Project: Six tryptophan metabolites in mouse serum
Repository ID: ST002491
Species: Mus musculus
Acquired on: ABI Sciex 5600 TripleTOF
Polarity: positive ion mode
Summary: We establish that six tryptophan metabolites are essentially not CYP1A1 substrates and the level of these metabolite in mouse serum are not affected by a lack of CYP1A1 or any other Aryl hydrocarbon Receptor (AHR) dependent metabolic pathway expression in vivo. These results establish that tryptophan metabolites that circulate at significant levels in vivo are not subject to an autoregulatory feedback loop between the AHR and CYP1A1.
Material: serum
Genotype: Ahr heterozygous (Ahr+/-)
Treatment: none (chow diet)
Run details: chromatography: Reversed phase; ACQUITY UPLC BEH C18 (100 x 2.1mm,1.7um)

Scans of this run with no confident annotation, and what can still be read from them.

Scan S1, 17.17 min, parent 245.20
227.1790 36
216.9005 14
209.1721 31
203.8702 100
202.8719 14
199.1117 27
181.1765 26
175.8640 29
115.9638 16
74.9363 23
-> Reads as inorganic or metal-containing ion. A better scan would help confirm this. (p = 0.78)

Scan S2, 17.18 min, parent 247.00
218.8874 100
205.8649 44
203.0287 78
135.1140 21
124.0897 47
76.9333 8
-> Reads as inorganic or metal-containing ion. A better scan would help confirm this. (p = 0.78)

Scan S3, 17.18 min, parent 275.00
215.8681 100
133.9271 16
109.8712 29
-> Reads as inorganic or metal-containing ion. (p = 0.80)

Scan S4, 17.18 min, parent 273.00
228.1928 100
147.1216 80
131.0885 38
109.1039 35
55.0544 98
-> Reads as inorganic or metal-containing ion. A better scan would help confirm this. (p = 0.78)

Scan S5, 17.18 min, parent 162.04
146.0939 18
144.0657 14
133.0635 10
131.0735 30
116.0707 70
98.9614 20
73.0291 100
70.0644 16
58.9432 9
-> Not annotated.

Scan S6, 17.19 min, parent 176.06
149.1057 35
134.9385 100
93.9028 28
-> Reads as inorganic or metal-containing ion. A better scan would help confirm this. (p = 0.78)

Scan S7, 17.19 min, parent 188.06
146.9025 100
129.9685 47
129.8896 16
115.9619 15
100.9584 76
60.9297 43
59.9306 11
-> Reads as inorganic or metal-containing ion. A better scan would help confirm this. (p = 0.78)

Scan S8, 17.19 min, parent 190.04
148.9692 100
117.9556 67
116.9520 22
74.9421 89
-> Reads as inorganic or metal-containing ion. A better scan would help confirm this. (p = 0.78)

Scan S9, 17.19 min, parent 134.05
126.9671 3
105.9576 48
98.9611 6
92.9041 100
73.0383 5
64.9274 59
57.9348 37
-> Reads as inorganic or metal-containing ion. (p = 0.80)

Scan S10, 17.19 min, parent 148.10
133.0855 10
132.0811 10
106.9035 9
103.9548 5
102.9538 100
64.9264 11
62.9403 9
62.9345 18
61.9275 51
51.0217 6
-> Reads as inorganic or metal-containing ion. A better scan would help confirm this. (p = 0.78)

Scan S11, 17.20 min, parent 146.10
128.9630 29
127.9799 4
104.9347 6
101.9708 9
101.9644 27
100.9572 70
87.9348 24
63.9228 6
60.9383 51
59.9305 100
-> Reads as inorganic or metal-containing ion. (p = 0.80)

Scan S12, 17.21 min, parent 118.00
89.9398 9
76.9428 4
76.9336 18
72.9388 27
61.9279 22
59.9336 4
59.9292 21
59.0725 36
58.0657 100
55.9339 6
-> Reads as inorganic or metal-containing ion. A better scan would help confirm this. (p = 0.78)

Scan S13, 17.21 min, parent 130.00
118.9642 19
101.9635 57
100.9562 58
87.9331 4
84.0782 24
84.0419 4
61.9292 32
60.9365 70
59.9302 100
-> Reads as inorganic or metal-containing ion. (p = 0.80)

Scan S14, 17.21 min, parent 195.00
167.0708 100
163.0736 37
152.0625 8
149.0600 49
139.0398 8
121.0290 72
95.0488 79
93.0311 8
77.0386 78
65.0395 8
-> No annotation.

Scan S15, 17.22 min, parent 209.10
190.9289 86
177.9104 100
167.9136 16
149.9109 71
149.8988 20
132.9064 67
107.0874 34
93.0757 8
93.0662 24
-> Reads as inorganic or metal-containing ion. (p = 0.80)
